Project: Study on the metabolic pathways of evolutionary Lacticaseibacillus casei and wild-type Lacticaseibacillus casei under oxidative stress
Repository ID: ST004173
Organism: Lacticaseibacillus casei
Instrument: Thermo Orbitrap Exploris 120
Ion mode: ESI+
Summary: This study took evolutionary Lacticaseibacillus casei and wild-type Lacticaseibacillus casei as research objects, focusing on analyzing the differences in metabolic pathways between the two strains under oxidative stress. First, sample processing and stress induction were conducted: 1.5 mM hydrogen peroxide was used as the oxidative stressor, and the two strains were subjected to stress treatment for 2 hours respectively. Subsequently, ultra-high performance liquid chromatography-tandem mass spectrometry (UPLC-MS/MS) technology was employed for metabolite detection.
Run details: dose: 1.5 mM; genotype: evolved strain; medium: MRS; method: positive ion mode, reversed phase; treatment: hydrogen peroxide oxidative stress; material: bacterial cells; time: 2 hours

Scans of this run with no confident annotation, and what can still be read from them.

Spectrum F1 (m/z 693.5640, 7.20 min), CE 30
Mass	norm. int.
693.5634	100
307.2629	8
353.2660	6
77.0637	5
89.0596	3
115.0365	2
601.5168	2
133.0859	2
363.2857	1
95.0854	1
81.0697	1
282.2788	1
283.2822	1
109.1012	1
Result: Best ion formula, uncertain: C40H78NaO7+. Confidence 0.82.
Fragment ions: 81.0697: C6H9+; 95.0854: C7H11+; 109.1012: C8H13+; 115.0365: C3H8NaO3+; 307.2629: C20H35O2+; 353.2660: C19H38NaO4+; 363.2857: C21H40NaO3+; 601.5168: C37H70NaO4+; 693.5634: C40H78NaO7+ precursor

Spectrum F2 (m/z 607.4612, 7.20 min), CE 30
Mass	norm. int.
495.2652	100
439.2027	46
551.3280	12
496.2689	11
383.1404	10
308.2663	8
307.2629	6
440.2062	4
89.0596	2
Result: Ion formula C32H64NO9+; adduct and structure open. What was isolated is the M+1 isotope of that ion.

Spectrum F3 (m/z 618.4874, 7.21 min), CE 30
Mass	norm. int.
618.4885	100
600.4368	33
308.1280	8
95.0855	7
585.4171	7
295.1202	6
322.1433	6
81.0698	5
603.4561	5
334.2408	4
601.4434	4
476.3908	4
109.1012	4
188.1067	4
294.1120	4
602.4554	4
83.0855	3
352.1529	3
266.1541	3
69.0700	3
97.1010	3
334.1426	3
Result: Fragments with one fitting formula: 109.1012 C8H13+, 97.1010 C7H13+, 95.0855 C7H11+, 83.0855 C6H11+, 81.0698 C6H9+, 69.0700 C5H9+. Formula: undetermined. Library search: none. The spectrum may be mixed.

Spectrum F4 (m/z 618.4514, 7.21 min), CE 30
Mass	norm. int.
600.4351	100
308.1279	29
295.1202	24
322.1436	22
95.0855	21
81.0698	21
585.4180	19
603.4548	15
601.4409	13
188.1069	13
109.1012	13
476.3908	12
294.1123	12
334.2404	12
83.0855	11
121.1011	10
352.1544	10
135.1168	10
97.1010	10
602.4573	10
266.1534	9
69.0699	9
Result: Fragments with one fitting formula: 135.1168 C10H15+, 121.1011 C9H13+, 109.1012 C8H13+, 97.1010 C7H13+, 95.0855 C7H11+, 83.0855 C6H11+, 81.0698 C6H9+, 69.0699 C5H9+. Formula: undetermined. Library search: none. The spectrum may be mixed.

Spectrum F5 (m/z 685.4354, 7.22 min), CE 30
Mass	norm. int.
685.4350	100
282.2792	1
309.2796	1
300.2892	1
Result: Ion formula C42H63NaO4P+; adduct and structure open. Another ion of the same compound would help confirm this.

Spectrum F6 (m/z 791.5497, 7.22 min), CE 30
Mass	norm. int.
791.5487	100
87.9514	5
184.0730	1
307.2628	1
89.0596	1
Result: Ion formula C40H80NaO13+; adduct and structure open. Another ion of the same compound would help confirm this.

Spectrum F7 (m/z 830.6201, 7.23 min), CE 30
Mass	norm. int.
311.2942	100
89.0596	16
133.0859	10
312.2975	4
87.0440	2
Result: Likely CCCCCCCCCCCCCCCCCC(=O)OCCOCCOCCOCCOCCOCCOCCOCCOCCOCCOCCOCCO or a close isomer (C42H84O14, [M+NH4]+). Confidence 0.73.
Structure candidates for C42H84O14 [M+NH4]+, most likely first: CCCCCCCCCCCCCCCCCC(=O)OCCOCCOCCOCCOCCOCCOCCOCCOCCOCCOCCOCCO, p=0.73; not listed, p=0.27
Fragment ions: 89.0596: C4H9O2+; 133.0859: C6H13O3+; 311.2942: C20H39O2+

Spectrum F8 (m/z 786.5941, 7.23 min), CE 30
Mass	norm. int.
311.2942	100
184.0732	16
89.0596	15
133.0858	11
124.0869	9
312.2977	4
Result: Tentatively CCCCCCCCCCCCCCCCCC(=O)OCCOCCOCCOCCOCCOCCOCCOCCOCCOCCOCCO or a related isomer (C40H80O13, [M+NH4]+). Confidence 0.67.
Structure candidates for C40H80O13 [M+NH4]+, most likely first: CCCCCCCCCCCCCCCCCC(=O)OCCOCCOCCOCCOCCOCCOCCOCCOCCOCCOCCO, p=0.67; not listed, p=0.33
Fragment ions: 89.0596: C4H9O2+; 133.0858: C6H13O3+; 184.0732: C9H12O4+•; 311.2942: C20H39O2+

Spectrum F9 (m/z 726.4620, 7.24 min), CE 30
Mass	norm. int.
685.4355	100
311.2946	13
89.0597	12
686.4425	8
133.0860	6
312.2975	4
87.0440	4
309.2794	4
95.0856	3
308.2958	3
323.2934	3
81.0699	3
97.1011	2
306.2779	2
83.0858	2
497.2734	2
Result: Fragments with one fitting formula: 133.0860 C6H13O3+, 89.0597 C4H9O2+. Formula: undetermined. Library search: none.

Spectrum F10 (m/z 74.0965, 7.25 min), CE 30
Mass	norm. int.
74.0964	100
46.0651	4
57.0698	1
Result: Ion formula C4H12N+; adduct and structure open. Class: Organonitrogen compounds. Confidence 1.00.
Fragment ions: 46.0651: C2H8N+; 57.0698: C4H9+; 74.0964: C4H12N+ precursor

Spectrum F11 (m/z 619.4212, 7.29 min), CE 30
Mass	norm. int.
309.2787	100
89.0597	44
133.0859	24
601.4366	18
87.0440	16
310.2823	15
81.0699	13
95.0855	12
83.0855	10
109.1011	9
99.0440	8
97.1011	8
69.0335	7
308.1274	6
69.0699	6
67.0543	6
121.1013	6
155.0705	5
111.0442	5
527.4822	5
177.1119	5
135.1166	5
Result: Fragments with one fitting formula: 155.0705 C8H11O3+, 133.0859 C6H13O3+, 121.1013 C9H13+, 111.0442 C6H7O2+, 109.1011 C8H13+, 99.0440 C5H7O2+, 97.1011 C7H13+, 95.0855 C7H11+, 89.0597 C4H9O2+, 87.0440 C4H7O2+, 83.0855 C6H11+, 81.0699 C6H9+, 69.0699 C5H9+, 69.0335 C4H5O+, 67.0543 C5H7+. Tentative formulas, best first: C36H59O8+ 0.47. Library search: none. The spectrum may be mixed.

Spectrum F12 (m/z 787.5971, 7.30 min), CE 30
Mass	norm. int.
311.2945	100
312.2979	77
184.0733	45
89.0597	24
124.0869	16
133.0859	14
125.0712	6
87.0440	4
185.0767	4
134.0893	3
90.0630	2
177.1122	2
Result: Fragments with one fitting formula: 133.0859 C6H13O3+, 125.0712 C6H9N2O+, 124.0869 C6H10N3+, 89.0597 C4H9O2+. Formula: undetermined. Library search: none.

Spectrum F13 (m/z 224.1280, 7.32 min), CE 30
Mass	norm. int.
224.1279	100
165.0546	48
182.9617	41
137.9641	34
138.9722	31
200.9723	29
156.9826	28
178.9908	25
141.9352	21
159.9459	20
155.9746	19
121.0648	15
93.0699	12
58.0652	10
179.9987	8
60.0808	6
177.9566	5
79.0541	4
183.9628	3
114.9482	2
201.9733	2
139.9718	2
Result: Best ion formula, uncertain: C12H18NO3+. Much of the strong signal is not assigned to this ion. The spectrum may be mixed.

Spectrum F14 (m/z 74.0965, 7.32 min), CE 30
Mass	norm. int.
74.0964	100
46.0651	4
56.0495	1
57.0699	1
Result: Ion formula C4H12N+; adduct and structure open. Class: Organonitrogen compounds. Confidence 1.00. The spectrum may be mixed.
Fragment ions: 46.0651: C2H8N+; 57.0699: C4H9+; 74.0964: C4H12N+ precursor

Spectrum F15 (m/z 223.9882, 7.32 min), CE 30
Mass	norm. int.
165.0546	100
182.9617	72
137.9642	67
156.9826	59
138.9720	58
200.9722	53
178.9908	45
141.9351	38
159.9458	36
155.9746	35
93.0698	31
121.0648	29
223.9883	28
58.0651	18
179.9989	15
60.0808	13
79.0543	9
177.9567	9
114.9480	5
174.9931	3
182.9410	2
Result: Reads as iron adduct ion (FeC7H8N2O3+). Confidence 0.87.

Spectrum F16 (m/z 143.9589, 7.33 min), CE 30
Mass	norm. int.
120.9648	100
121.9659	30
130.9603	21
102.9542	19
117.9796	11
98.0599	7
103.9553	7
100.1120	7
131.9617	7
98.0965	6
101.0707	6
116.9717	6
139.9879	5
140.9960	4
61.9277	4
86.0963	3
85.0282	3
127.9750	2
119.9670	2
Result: Formula: undetermined. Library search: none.

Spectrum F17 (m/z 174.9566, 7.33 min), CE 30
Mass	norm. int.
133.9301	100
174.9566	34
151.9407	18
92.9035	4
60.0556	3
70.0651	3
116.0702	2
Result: Likely inorganic or metal-containing ion. Confidence 0.80.

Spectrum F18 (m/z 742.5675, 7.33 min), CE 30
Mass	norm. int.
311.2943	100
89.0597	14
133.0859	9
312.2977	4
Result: Tentatively CCCCCCCCCCCCCCCCCC(=O)OCCOCCOCCOCCOCCOCCOCCOCCOCCOCCO or a related isomer (C38H76O12, [M+NH4]+). Class: Fatty Acyls. Confidence 0.69.
Structure candidates for C38H76O12 [M+NH4]+, most likely first: CCCCCCCCCCCCCCCCCC(=O)OCCOCCOCCOCCOCCOCCOCCOCCOCCOCCO, p=0.69; not listed, p=0.31
Fragment ions: 89.0597: C4H9O2+; 133.0859: C6H13O3+; 311.2943: C20H39O2+

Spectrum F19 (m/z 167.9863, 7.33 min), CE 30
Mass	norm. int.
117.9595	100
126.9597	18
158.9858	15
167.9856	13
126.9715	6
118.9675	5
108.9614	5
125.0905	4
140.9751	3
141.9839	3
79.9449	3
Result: Likely inorganic or metal-containing ion. Confidence 0.80.

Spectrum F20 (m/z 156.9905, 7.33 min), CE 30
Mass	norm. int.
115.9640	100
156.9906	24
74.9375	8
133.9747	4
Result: Likely inorganic or metal-containing ion. Confidence 0.80.

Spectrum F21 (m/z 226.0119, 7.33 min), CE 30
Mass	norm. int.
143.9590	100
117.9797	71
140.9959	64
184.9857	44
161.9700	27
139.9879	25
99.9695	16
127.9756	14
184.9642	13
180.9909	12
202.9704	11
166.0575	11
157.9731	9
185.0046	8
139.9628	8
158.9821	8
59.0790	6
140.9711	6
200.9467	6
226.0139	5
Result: Likely inorganic or metal-containing ion. Confidence 0.80.

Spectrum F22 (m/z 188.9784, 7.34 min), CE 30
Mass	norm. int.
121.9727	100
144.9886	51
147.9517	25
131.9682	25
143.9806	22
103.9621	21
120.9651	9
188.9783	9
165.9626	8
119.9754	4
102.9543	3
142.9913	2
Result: Likely inorganic or metal-containing ion. Confidence 0.80.
